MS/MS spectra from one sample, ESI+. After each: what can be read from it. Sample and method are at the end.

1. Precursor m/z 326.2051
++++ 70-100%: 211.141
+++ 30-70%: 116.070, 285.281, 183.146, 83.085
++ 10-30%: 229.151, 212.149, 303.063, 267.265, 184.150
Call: Small ions: 116.070 C5H10NO2+, 83.085 C6H11+. No formula scored well. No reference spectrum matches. Observed at 2.2 min.

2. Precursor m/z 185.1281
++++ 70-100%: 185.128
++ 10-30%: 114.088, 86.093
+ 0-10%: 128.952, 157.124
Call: Ion formula probably C9H17N2O2+. This scan alone may not settle the call. Observed at 2.1 min.

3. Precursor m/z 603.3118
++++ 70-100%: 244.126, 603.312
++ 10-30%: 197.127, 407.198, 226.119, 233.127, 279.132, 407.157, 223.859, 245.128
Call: Likely CC(C)C(N)C(=O)N1CCCC1C(=O)NC(Cc1ccc(O)cc1)C(=O)N1CCCC1C(=O)NC(CCC(N)=O)C(=O)O or a close isomer (C29H42N6O8, [M+H]+). Observed at 2.2 min.
Chance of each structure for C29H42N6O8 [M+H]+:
- 73% CC(C)C(N)C(=O)N1CCCC1C(=O)NC(Cc1ccc(O)cc1)C(=O)N1CCCC1C(=O)NC(CCC(N)=O)C(=O)O
- 27% something else

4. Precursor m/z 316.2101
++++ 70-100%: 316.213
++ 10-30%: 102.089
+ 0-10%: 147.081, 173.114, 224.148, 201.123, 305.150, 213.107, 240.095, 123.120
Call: Formula candidates: C16H30NO5+, score 0.09. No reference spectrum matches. Observed at 2.2 min.

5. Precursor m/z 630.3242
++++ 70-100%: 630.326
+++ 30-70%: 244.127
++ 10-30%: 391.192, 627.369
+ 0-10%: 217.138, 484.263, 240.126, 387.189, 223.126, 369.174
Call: C30H44N7O8+; most likely C30H43N7O8 as [M+H]+. No structure assigned. Likely class: Polypeptides. This scan alone may not settle the call. Observed at 2.3 min.
Chance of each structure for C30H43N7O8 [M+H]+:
- 21% NCCCCC(NC(=O)C1CCC(=O)N1)C(=O)NC(Cc1ccccc1)C(=O)N1CCCC1C(=O)NC(CCC(N)=O)C(=O)O (in silico)
- 79% something else

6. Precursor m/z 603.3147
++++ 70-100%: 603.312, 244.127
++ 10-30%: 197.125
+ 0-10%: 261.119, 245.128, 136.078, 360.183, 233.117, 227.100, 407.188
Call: Peaks explained: 233.117 C14H17O3+, 197.125 C5H17N4O4+. [M+H]+ of C29H42N6O8; a weak lead is CC(C)C(N)C(=O)N1CCCC1C(=O)NC(Cc1ccc(O)cc1)C(=O)N1CCCC1C(=O)NC(CCC(N)=O)C(=O)O or something close to it. Likely class: Polypeptides. Observed at 2.2 min.
Chance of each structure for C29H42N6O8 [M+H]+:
- 64% CC(C)C(N)C(=O)N1CCCC1C(=O)NC(Cc1ccc(O)cc1)C(=O)N1CCCC1C(=O)NC(CCC(N)=O)C(=O)O
- 36% something else

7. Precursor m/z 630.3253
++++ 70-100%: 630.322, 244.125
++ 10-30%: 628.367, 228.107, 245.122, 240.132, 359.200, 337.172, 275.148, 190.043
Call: C30H44N7O8+; most likely C30H43N7O8 as [M+H]+. No structure assigned. This scan alone may not settle the call. Observed at 2.3 min.
Chance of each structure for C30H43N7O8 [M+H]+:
- 21% NCCCCC(NC(=O)C1CCC(=O)N1)C(=O)NC(Cc1ccccc1)C(=O)N1CCCC1C(=O)NC(CCC(N)=O)C(=O)O (in silico)
- 79% something else

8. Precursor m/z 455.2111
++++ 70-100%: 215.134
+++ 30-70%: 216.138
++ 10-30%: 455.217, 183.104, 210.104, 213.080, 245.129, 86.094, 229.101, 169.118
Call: The ion is C20H31N4O8+. This scan alone may not settle the call. Observed at 2.2 min.
Chance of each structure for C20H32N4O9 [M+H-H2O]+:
- 17% CC(C)C(NC(=O)C1CCCN1C(=O)C(CCC(=O)O)NC(=O)C(N)CCC(=O)O)C(=O)O (in silico)
- 83% something else

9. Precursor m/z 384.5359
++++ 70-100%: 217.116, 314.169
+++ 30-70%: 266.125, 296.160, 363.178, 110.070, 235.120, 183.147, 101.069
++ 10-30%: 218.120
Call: Small ions: 101.069 C4H9N2O+. No formula scored well. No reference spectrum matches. Observed at 2.2 min.

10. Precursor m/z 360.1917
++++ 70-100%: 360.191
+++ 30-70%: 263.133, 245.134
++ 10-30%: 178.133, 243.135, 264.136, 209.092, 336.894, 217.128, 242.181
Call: Assigned ions: 209.092 C10H13N2O3+, 178.133 C10H16N3+. Ion formula probably C19H26N3O4+. Observed at 2.1 min.

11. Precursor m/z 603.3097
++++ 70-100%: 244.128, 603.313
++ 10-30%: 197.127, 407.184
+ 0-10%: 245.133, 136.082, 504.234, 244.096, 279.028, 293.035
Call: [M+H]+ of C29H42N6O8; a weak lead is CC(C)C(N)C(=O)N1CCCC1C(=O)NC(Cc1ccc(O)cc1)C(=O)N1CCCC1C(=O)NC(CCC(N)=O)C(=O)O or something close to it. This scan alone may not settle the call. Observed at 2.2 min.
Chance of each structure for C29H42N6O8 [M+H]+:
- 61% CC(C)C(N)C(=O)N1CCCC1C(=O)NC(Cc1ccc(O)cc1)C(=O)N1CCCC1C(=O)NC(CCC(N)=O)C(=O)O
- 39% something else

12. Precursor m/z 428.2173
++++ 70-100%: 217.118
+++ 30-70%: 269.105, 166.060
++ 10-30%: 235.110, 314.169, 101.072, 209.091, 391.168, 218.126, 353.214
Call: Small ions: 101.072 C4H9N2O+. Formula candidates: C23H30N3O5+, score 0.28. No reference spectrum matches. Observed at 2.3 min.

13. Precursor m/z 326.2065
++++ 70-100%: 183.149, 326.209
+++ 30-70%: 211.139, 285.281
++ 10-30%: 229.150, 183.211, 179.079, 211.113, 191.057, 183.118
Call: C16H28N3O4+; most likely C16H27N3O4 as [M+H]+. No structure assigned. This scan alone may not settle the call. Observed at 2.3 min.
Chance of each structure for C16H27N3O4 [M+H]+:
- 19% Pro-Leu-Pro, CC(C)CC(NC(=O)C1CCCN1)C(=O)N1CCCC1C(=O)O
- 12% Pro-Ile-Pro, CCC(C)C(NC(=O)C1CCCN1)C(=O)N1CCCC1C(=O)O
- 3% CC(C)C(NC(=O)C1CCN(C(=O)C2CCCN2)CC1)C(=O)O
- 66% something else

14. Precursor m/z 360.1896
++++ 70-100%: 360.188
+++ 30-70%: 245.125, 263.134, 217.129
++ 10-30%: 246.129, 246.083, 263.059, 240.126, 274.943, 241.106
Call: [M+H]+ of C19H25N3O4; a weak lead is Pro-Phe-Pro, O=C(NC(Cc1ccccc1)C(=O)N1CCCC1C(=O)O)C1CCCN1 or something close to it. This scan alone may not settle the call. Observed at 2.2 min.
Chance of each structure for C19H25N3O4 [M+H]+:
- 65% Pro-Phe-Pro, O=C(NC(Cc1ccccc1)C(=O)N1CCCC1C(=O)O)C1CCCN1
- 7% Phe-Pro-Pro, NC(Cc1ccccc1)C(=O)N1CCCC1C(=O)N1CCCC1C(=O)O
- 28% something else

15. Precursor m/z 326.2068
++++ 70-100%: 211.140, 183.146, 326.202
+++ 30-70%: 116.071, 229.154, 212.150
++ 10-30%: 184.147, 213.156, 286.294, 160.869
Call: Ion formula probably C16H28N3O4+. This scan alone may not settle the call. Observed at 2.2 min.

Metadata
Source: Staphylococcus aureus
MS platform: maXis
Sample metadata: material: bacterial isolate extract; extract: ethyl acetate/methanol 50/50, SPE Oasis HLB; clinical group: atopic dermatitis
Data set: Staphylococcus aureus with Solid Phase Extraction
